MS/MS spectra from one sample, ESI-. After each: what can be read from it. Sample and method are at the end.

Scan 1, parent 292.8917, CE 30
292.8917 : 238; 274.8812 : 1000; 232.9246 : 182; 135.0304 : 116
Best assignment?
Best ion formula, uncertain: C5H3Cl2O8S-. Estimated probability 0.69. RT = 2.9 min.
Peak assignments: 232.9246 C4H3Cl2O7-; 274.8812 C5HCl2O7S-; 292.8917 C5H3Cl2O8S- (precursor)

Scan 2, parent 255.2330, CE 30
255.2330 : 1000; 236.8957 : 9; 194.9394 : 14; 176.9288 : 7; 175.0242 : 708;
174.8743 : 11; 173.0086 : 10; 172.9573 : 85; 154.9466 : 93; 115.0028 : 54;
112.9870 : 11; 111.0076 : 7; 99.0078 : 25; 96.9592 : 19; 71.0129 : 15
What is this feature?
Best ion formula, uncertain: C16H31O2-. This scan alone may not settle the call. The spectrum may be mixed. RT = 2.9 min

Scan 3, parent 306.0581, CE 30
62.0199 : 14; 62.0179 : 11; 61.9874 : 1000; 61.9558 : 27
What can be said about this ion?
Likely inorganic or metal-containing ion. Estimated probability 0.65. RT = 2.9 min

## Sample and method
Species: Mus musculus
MS platform: Thermo Q Exactive HF-X Orbitrap
Treatment: fasting 18 h
Method: HILIC negative mode
Extract: acetonitrile/methanol/water 4/4/2
Genotype: hepatic Pptc7 knockout
Material: Liver
Sample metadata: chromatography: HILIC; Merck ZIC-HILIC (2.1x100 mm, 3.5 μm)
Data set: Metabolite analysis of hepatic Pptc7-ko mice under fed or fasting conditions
